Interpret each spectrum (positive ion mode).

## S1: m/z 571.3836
55.018	3
57.070	100	C4H9+
67.055	6	C5H7+
69.070	13	C5H9+
71.050	31	C4H7O+
71.086	4	C5H11+
81.034	33	C5H5O+
81.070	8	C6H9+
83.086	23	C6H11+
85.065	84	C5H9O+
85.102	3
89.060	5
93.070	5	C7H9+
95.086	8	C7H11+
97.101	17	C7H13+
99.044	5	C5H7O2+
109.028	94	C6H5O2+
111.117	6	C8H15+
121.101	9	C9H13+
123.117	5	C9H15+
127.039	76	C6H7O3+
135.116	8	C10H15+
197.080	9	C10H13O4+
211.096	4	C11H15O4+
213.868	3
215.091	9	C10H15O5+
219.210	3
229.107	6	C11H17O5+
237.220	21	C16H29O+
299.148	9	C15H23O6+
317.159	27	C15H25O7+
359.170	50	C17H27O8+
469.316	15	C26H45O7+ (C5H10O2 lost)
483.331	25	C27H47O7+ (C4H8O2 lost)
530.750	3
571.381	10	precursor
ID: Ion formula probably C31H55O9+. Retention 19.8 min.

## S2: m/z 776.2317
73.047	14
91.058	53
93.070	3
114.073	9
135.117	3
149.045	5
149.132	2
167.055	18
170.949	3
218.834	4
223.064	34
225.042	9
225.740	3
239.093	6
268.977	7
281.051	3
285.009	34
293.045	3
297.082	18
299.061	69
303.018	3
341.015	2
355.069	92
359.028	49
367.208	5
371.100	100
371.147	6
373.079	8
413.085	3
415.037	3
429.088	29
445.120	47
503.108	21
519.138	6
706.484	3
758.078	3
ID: Reads as siloxane background ion. Retention 19.9 min.

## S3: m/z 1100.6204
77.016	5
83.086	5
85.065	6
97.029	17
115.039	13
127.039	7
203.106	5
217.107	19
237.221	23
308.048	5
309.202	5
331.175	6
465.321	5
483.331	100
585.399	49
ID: Small ions: 127.039 C6H7O3+, 115.039 C5H7O3+, 97.029 C5H5O2+, 85.065 C5H9O+. Retention 19.9 min.

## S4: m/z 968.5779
67.055	1
69.034	4
81.070	2
83.086	4	C6H11+
85.029	4
85.065	9	C5H9O+
95.086	1
97.029	13	C5H5O2+
97.101	5	C7H13+
109.028	7	C6H5O2+
109.102	1
115.039	13	C5H7O3+
121.101	3
123.117	2
127.038	8	C6H7O3+
135.116	3
217.107	20	C10H17O5+
219.211	3
229.107	3
237.221	36	C16H29O+
247.118	2
313.162	2
331.138	2
331.174	9
339.289	4	C21H39O3+
349.185	3
373.184	5
381.267	2
399.273	2
469.316	8	C26H45O7+
483.331	100	C27H47O7+
571.381	3
585.400	28	C32H57O9+
591.742	1
663.427	1
927.584	2
ID: C47H86NO19+; most likely C47H82O19 as [M+NH4]+. No structure assigned. Retention 20.0 min.

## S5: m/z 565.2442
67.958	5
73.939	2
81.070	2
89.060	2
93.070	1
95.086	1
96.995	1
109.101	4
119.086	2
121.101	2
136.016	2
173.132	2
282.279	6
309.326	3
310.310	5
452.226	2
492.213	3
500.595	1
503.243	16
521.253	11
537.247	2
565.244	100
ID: Precursor loses CO2 to 521.253. Small ions: 173.132 C13H17+, 121.101 C9H13+, 119.086 C9H11+, 109.101 C8H13+, 93.070 C7H9+, 89.060 C4H9O2+. Retention 20.0 min.

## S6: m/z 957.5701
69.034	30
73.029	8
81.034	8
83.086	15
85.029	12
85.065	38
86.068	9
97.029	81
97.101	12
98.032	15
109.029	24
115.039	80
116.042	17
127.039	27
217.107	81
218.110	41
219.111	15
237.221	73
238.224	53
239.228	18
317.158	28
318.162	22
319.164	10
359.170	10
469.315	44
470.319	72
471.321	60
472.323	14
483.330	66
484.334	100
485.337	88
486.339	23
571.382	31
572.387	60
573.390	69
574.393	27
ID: Small ions: 127.039 C6H7O3+, 115.039 C5H7O3+, 109.029 C6H5O2+, 97.101 C7H13+, 97.029 C5H5O2+, 85.065 C5H9O+, 85.029 C4H5O2+, 83.086 C6H11+, 81.034 C5H5O+, 73.029 C3H5O2+. Retention 20.0 min.

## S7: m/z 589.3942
55.018	5	C3H3O+
57.070	38	C4H9+
69.070	14	C5H9+
71.050	8	C4H7O+
81.070	8	C6H9+
83.086	23	C6H11+
85.065	10	C5H9O+
95.086	6	C7H11+
97.002	10
97.101	16	C7H13+
109.029	15	C6H5O2+
109.101	7	C8H13+
111.118	5	C8H15+
121.101	14	C9H13+
123.117	5	C9H15+
127.039	6	C6H7O3+
135.117	12	C10H15+
140.843	5
222.179	5
230.222	5
234.065	5
237.221	100	C16H29O+
245.153	14	C16H21O2+
317.159	14	C15H25O7+
333.679	5
399.284	4
469.315	64	C26H45O7+ (C5H12O3 lost)
483.331	10	C27H47O7+ (C4H10O3 lost)
528.823	6
ID: Ion formula probably C31H57O10+. This ion alone may not settle the call. Retention 20.1 min.

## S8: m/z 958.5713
69.034	18	C4H5O+
69.070	5	C5H9+
73.029	6	C3H5O2+
83.086	6	C6H11+
85.029	7	C4H5O2+
85.065	13	C5H9O+
97.029	44	C5H5O2+
97.101	7	C7H13+
98.032	12
109.028	13	C6H5O2+
115.039	42	C5H7O3+
116.042	12
127.039	15	C6H7O3+
128.042	5
217.107	44	C10H17O5+
218.110	24
219.112	14
237.221	40	C16H29O+
238.224	36
239.227	11
317.159	8	C15H25O7+
318.162	9
319.163	7
340.292	5
359.170	6	C17H27O8+
360.173	5
361.175	4
469.315	51	C26H45O7+
470.318	100	C33H42O2+•
471.321	91
472.324	59
473.326	6
571.384	8	C31H55O9+
572.387	25
573.389	32
574.393	27	C30H56NO9+
ID: Ion formula probably C49H84NO17+. Retention 20.1 min.

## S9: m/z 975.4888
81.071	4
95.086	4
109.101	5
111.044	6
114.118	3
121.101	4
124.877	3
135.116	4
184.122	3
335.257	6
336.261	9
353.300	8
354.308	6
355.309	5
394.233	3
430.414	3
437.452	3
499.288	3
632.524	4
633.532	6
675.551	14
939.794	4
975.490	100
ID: Ion formula probably C46H80KO19+. This ion alone may not settle the call. Retention 20.1 min.

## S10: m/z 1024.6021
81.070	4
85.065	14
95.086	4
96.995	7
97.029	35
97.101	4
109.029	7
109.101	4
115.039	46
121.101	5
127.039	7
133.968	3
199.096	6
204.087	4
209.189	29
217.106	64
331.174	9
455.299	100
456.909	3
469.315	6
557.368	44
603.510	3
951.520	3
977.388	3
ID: Small ions: 127.039 C6H7O3+, 115.039 C5H7O3+, 109.029 C6H5O2+, 97.029 C5H5O2+. Retention 20.1 min.

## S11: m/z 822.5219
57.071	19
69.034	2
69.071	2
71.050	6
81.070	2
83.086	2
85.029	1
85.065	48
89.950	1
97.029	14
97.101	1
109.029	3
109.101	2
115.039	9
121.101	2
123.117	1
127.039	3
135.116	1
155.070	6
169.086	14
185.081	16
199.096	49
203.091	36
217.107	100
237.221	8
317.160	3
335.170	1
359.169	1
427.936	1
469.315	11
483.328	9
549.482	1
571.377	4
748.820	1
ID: Small ions: 169.086 C9H13O3+, 155.070 C8H11O3+, 115.039 C5H7O3+, 97.029 C5H5O2+, 85.065 C5H9O+. Retention 20.1 min.

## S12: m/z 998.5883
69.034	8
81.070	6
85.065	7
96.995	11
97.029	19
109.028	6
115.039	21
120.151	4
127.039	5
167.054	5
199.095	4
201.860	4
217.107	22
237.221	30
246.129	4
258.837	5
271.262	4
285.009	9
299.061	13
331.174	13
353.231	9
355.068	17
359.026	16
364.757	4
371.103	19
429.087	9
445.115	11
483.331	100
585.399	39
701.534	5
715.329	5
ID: Small ions: 115.039 C5H7O3+, 109.028 C6H5O2+, 97.029 C5H5O2+, 85.065 C5H9O+, 81.070 C6H9+. Retention 20.3 min.

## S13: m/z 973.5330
69.070	6	C5H9+
79.055	3
81.070	13	C6H9+
83.086	5	C6H11+
85.029	6	C4H5O2+
91.039	5	C3H7O3+
93.070	5	C7H9+
95.086	16	C7H11+
97.029	4
97.102	5	C7H13+
107.086	6	C8H11+
109.101	10	C8H13+
119.086	3
121.101	6	C9H13+
123.116	8	C9H15+
133.101	4	C10H13+
135.117	9	C10H15+
137.133	4
145.050	5	C6H9O4+
145.101	3
147.117	4
149.132	7	C11H17+
159.117	4
161.133	3
163.060	9	C6H11O5+
163.148	4
173.133	4	C13H17+
243.210	8	C18H27+
261.221	34	C18H29O+
335.257	95	C21H35O3+
337.273	6	C21H37O3+
351.289	6	C22H39O3+
353.304	100	C22H41O3+
613.518	51	C40H69O4+
631.528	72
973.531	76	precursor
ID: Ion formula probably C47H82NaO19+. This ion alone may not settle the call. Retention 20.3 min.

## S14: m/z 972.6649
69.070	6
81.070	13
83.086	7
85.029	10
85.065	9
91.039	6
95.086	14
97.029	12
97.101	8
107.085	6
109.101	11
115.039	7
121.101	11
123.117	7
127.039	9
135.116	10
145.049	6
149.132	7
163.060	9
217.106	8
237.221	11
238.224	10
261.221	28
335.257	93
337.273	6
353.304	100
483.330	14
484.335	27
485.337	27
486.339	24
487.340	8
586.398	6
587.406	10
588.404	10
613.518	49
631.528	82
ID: Small ions: 149.132 C11H17+, 135.116 C10H15+, 127.039 C6H7O3+, 123.117 C9H15+, 121.101 C9H13+, 115.039 C5H7O3+, 109.101 C8H13+, 107.085 C8H11+, 97.101 C7H13+, 97.029 C5H5O2+, 95.086 C7H11+, 91.039 C3H7O3+, 85.065 C5H9O+, 85.029 C4H5O2+, 83.086 C6H11+, 81.070 C6H9+, 69.070 C5H9+. Retention 20.3 min.

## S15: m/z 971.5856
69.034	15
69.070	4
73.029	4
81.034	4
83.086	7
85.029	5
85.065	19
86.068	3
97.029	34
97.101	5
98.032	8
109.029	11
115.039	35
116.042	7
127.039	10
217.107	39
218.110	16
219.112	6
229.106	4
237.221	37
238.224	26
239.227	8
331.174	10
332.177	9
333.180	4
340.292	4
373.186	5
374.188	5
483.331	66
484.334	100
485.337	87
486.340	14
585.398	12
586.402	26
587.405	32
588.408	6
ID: Small ions: 127.039 C6H7O3+, 115.039 C5H7O3+, 109.029 C6H5O2+, 97.101 C7H13+, 97.029 C5H5O2+, 85.065 C5H9O+, 85.029 C4H5O2+, 83.086 C6H11+. Retention 20.5 min.

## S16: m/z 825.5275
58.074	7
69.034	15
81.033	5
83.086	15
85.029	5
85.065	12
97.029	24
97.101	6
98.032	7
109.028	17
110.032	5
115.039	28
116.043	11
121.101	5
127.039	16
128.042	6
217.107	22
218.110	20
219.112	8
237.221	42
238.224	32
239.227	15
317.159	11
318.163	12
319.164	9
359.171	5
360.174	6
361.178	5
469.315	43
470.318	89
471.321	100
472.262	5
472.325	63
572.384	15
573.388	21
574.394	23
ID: Small ions: 127.039 C6H7O3+, 115.039 C5H7O3+, 109.028 C6H5O2+, 97.101 C7H13+, 97.029 C5H5O2+, 85.065 C5H9O+, 83.086 C6H11+. Retention 20.5 min.

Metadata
Source: Solanum
Mass spectrometer: Q Exactive Plus
Preparation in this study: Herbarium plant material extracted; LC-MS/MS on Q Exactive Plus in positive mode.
Method: positive mode, Q Exactive Plus
Material: herbarium plant specimen
Study: RFA Herbarium Solanum samples 2018
